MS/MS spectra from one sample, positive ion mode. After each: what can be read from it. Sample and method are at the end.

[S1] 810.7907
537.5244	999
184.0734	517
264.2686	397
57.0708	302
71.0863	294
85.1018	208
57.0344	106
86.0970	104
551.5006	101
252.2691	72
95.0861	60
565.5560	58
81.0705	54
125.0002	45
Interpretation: Low-mass fragments fit 95.0861 C7H11+, 86.0970 C5H12N+, 85.1018 C6H13+, 81.0705 C6H9+, 71.0863 C5H11+, 57.0708 C4H9+, 57.0344 C3H5O+. Retention 24.0 min.

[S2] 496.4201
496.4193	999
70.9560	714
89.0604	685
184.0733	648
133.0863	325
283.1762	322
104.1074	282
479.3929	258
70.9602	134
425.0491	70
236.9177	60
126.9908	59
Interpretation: Low-mass fragments fit 133.0863 C6H13O3+, 104.1074 C5H14NO+, 89.0604 C4H9O2+. Often a marker: 133.0863 (polyethylene glycol unit), 104.1074 (choline), 89.0604 (polyethylene glycol unit); isomers are possible. Retention 23.8 min.

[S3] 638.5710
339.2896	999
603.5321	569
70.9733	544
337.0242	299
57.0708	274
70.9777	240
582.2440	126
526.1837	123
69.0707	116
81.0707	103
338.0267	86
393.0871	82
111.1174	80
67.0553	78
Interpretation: Ion C39H76NO5+, likely [M+NH4]+ of C39H72O5; structure open. Retention 24.1 min.

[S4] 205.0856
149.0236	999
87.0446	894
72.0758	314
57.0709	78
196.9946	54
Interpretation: [M+H-H2O]+ of C12H14O4; probably Monobutyl phthalate, CCCCOC(=O)c1ccccc1C(=O)O or a near isomer. Retention 24.2 min.
Structure candidates for C12H14O4 [M+H-H2O]+, most likely first: Monobutyl phthalate, CCCCOC(=O)c1ccccc1C(=O)O: 0.46; other: 0.54
Annotated peaks: 149.0236 C8H5O3+ loss of C4H8; 87.0446 C4H7O2+; 57.0709 C4H9+

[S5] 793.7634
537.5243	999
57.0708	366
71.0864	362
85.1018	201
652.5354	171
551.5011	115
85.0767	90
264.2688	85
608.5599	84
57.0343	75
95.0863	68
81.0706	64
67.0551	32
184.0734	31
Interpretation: Ion C51H101O5+, likely [M+H]+ of C51H100O5; structure open. Likely class: Glycerolipids. Retention 24.0 min.
Annotated peaks: 537.5243 C35H69O3+; 95.0863 C7H11+; 85.1018 C6H13+; 81.0706 C6H9+; 71.0864 C5H11+; 57.0708 C4H9+; 57.0343 C3H5O+

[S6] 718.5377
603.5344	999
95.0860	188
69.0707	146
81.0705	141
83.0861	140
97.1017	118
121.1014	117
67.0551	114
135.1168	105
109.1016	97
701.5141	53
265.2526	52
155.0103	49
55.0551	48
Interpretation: The ion is C39H77NO8P+. Likely class: Glycerophospholipids. Retention 24.1 min.
Annotated peaks: 701.5141 C39H74O8P+ loss of NH3; 265.2526 C18H33O+; 155.0103 C3H8O5P+; 135.1168 C10H15+; 121.1014 C9H13+; 109.1016 C8H13+; 97.1017 C7H13+; 95.0860 C7H11+; 83.0861 C6H11+; 81.0705 C6H9+; 69.0707 C5H9+; 67.0551 C5H7+; 55.0551 C4H7+

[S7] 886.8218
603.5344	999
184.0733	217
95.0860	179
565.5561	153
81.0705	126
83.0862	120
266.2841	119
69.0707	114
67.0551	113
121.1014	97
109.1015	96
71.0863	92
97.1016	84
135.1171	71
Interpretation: The ion is C57H108NO5+. Retention 23.8 min.

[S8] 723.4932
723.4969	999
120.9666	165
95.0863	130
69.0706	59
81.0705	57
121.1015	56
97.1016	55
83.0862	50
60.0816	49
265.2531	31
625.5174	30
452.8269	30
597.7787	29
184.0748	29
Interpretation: Best ion formula, uncertain: C39H73NaO8P+. Retention 24.1 min.

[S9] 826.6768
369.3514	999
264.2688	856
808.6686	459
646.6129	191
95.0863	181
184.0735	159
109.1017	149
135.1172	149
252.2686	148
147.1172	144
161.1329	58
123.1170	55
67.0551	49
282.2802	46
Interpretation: Best ion formula, uncertain: C48H92NO9+. Likely class: Sphingolipids. Retention 24.0 min.
Annotated peaks: 808.6686 C48H90NO8+ loss of H2O; 282.2802 C18H36NO+; 264.2688 C18H34N+; 252.2686 C17H34N+; 161.1329 C12H17+; 147.1172 C11H15+; 135.1172 C10H15+; 123.1170 C9H15+; 109.1017 C8H13+; 95.0863 C7H11+; 67.0551 C5H7+

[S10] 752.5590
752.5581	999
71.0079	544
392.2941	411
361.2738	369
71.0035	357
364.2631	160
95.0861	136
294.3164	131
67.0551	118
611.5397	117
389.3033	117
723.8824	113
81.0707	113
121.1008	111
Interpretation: The ion is C43H79NO7P+. Likely class: Glycerophospholipids. Retention 24.2 min.
Annotated peaks: 752.5581 precursor; 611.5397 C41H71O3+; 392.2941 C20H43NO4P+; 364.2631 C18H39NO4P+; 361.2738 C23H37O3+; 294.3164 C20H40N+; 121.1008 C9H13+; 95.0861 C7H11+; 81.0707 C6H9+; 67.0551 C5H7+

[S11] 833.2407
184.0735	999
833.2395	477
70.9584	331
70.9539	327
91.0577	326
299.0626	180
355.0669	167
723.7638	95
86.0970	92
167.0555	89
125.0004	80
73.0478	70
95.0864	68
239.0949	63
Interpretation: Low-mass fragments fit 95.0864 C7H11+, 86.0970 C5H12N+. Retention 24.1 min.

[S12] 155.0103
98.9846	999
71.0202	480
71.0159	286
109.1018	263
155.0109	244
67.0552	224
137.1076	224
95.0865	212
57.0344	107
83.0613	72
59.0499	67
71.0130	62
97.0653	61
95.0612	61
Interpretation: The ion is C3H8O5P+. May be an in-source fragment. Retention 23.9 min.

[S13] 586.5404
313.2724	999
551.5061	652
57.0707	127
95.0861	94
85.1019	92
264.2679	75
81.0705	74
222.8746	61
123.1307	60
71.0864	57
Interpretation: The ion is C35H72NO5+. Retention 23.9 min.

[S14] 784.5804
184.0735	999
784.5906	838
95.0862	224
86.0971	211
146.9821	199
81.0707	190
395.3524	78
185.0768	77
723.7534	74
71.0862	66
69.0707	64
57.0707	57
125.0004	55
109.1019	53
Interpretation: Low-mass fragments fit 109.1019 C8H13+, 95.0862 C7H11+, 86.0971 C5H12N+, 81.0707 C6H9+, 71.0862 C5H11+, 69.0707 C5H9+, 57.0707 C4H9+. Retention 23.8 min.

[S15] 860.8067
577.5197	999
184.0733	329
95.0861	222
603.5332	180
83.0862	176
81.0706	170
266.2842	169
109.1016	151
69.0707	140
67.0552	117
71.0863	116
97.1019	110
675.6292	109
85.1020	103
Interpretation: Low-mass fragments fit 109.1016 C8H13+, 97.1019 C7H13+, 95.0861 C7H11+, 85.1020 C6H13+, 83.0862 C6H11+, 81.0706 C6H9+, 71.0863 C5H11+, 69.0707 C5H9+. Retention 23.8 min.

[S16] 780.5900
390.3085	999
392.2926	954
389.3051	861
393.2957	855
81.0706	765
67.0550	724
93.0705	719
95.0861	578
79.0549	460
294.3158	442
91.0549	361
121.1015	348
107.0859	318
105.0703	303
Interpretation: The ion is C45H83NO7P+. Likely class: Glycerophospholipids. Retention 23.8 min.
Annotated peaks: 392.2926 C20H43NO4P+; 389.3051 C25H41O3+; 294.3158 C20H40N+; 121.1015 C9H13+; 107.0859 C8H11+; 105.0703 C8H9+; 95.0861 C7H11+; 93.0705 C7H9+; 91.0549 C7H7+; 81.0706 C6H9+; 79.0549 C6H7+; 67.0550 C5H7+

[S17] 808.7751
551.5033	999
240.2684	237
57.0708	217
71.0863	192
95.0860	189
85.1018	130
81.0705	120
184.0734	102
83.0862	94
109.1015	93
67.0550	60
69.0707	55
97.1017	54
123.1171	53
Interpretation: Best ion formula, uncertain: C51H102NO5+. Retention 23.8 min.
Annotated peaks: 551.5033 C35H67O4+; 123.1171 C9H15+; 109.1015 C8H13+; 97.1017 C7H13+; 95.0860 C7H11+; 85.1018 C6H13+; 83.0862 C6H11+; 81.0705 C6H9+; 71.0863 C5H11+; 69.0707 C5H9+; 67.0550 C5H7+; 57.0708 C4H9+

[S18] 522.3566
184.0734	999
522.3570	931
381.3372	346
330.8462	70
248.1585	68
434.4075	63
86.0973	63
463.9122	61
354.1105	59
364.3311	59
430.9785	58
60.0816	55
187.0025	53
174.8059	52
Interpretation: Low-mass fragments fit 86.0973 C5H12N+, 60.0816 C3H10N+. Retention 24.0 min.

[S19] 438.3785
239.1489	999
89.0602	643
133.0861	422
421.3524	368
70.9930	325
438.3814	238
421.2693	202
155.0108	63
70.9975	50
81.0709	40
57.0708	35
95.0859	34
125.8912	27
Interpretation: Ion C23H52NO6+, likely [M+NH4]+ of C23H48O6; structure open. Likely class: Organooxygen compounds. Retention 24.1 min.
Structure candidates for C23H48O6 [M+NH4]+, most likely first: 2-[2-[2-[2-(2-tridecoxyethoxy)ethoxy]ethoxy]ethoxy]ethanol, CCCCCCCCCCCCCOCCOCCOCCOCCOCCO: 0.25; other: 0.75
Annotated peaks: 438.3814 precursor; 421.3524 C23H49O6+ loss of NH3; 239.1489 C10H23O6+; 81.0709 C6H9+

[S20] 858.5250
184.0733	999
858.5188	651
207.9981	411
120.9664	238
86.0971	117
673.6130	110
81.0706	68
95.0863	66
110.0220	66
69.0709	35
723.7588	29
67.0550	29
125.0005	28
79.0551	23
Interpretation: Low-mass fragments fit 95.0863 C7H11+, 86.0971 C5H12N+, 81.0706 C6H9+. Retention 24.0 min.

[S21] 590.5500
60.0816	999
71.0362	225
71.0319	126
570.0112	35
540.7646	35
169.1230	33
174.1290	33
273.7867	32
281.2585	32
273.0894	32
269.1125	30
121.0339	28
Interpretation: Tentative formulas, best first: C38H72NO3+ 0.73. If right, neutral C38H71NO3, [M+H]+. Low-mass fragments fit 60.0816 C3H10N+. Retention 24.1 min.

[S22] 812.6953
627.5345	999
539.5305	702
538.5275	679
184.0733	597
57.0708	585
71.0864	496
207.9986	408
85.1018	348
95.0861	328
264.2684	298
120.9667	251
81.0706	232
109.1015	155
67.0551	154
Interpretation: Low-mass fragments fit 109.1015 C8H13+, 95.0861 C7H11+, 85.1018 C6H13+, 81.0706 C6H9+, 71.0864 C5H11+, 67.0551 C5H7+. Retention 24.0 min.

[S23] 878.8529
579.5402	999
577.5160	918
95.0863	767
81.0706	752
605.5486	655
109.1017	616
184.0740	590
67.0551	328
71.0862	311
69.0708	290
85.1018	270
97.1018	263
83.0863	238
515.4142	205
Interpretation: Low-mass fragments fit 109.1017 C8H13+, 97.1018 C7H13+, 95.0863 C7H11+, 85.1018 C6H13+, 83.0863 C6H11+, 81.0706 C6H9+, 71.0862 C5H11+, 69.0708 C5H9+, 67.0551 C5H7+. Retention 23.9 min.

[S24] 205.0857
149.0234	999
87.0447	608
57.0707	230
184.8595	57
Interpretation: [M+H-H2O]+ of C12H14O4; probably Monobutyl phthalate, CCCCOC(=O)c1ccccc1C(=O)O or a near isomer. Retention 23.8 min.
Structure candidates for C12H14O4 [M+H-H2O]+, most likely first: Monobutyl phthalate, CCCCOC(=O)c1ccccc1C(=O)O: 0.47; other: 0.53
Annotated peaks: 149.0234 C8H5O3+ loss of C4H8; 87.0447 C4H7O2+; 57.0707 C4H9+

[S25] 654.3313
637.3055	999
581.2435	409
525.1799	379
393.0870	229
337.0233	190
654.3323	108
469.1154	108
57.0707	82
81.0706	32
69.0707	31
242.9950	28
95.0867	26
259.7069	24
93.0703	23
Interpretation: Tentatively CC(C)(C)c1ccc(OP2(=O)OCC3(CO2)COP(=O)(Oc2ccc(C(C)(C)C)cc2C(C)(C)C)OC3)c(C(C)(C)C)c1 (C33H50O8P2, [M+NH4]+). Likely class: Organic phosphoric acids and derivatives. Retention 24.0 min.
Structure candidates for C33H50O8P2 [M+NH4]+, most likely first: CC(C)(C)c1ccc(OP2(=O)OCC3(CO2)COP(=O)(Oc2ccc(C(C)(C)C)cc2C(C)(C)C)OC3)c(C(C)(C)C)c1: 0.65; other: 0.35
Annotated peaks: 654.3323 precursor; 637.3055 C33H51O8P2+ loss of NH3; 581.2435 C29H43O8P2+ loss of C4H11N; 393.0870 C15H23O8P2+; 57.0707 C4H9+

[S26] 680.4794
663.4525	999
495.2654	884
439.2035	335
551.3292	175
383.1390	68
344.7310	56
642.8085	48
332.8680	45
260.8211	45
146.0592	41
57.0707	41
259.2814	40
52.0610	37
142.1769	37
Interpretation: Best ion formula, uncertain: C42H67NO4P+. Another ion of the same compound would help confirm this. Retention 24.1 min.

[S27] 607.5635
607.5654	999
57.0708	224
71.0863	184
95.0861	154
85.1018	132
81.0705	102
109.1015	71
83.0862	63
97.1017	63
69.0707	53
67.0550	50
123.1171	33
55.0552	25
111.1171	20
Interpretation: Ion C39H75O4+, likely [M+H-H2O]+ of C39H76O5; structure open. Likely class: Glycerolipids. Retention 24.1 min.
Annotated peaks: 607.5654 precursor; 123.1171 C9H15+; 111.1171 C8H15+; 109.1015 C8H13+; 97.1017 C7H13+; 95.0861 C7H11+; 85.1018 C6H13+; 83.0862 C6H11+; 81.0705 C6H9+; 71.0863 C5H11+; 69.0707 C5H9+; 67.0550 C5H7+; 57.0708 C4H9+; 55.0552 C4H7+

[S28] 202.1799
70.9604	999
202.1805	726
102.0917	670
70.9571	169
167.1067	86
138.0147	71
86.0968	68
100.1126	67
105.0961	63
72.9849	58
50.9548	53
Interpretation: Best ion formula, uncertain: C11H24NO2+. Retention 24.1 min.

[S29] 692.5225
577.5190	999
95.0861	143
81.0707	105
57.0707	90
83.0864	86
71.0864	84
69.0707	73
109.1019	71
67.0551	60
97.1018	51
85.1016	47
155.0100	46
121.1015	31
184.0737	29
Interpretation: The ion is C37H75NO8P+. Retention 24.0 min.

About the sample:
Source: Mus musculus
Acquired on: Q Exactive
Study design: LC-MS/MS data from mouse whole brain lipid extracts and lipid standard mixes were acquired to support FDR-controlled metabolite annotation for imaging mass spectrometry. The runs differ mainly in collision energy and sample type (brain extract vs standard mix).
Sample: material: whole brain; genotype: wild type; method: reverse phase LC, Q Exactive, positive mode; extract: chloroform lipid extract, 3x diluted
Title: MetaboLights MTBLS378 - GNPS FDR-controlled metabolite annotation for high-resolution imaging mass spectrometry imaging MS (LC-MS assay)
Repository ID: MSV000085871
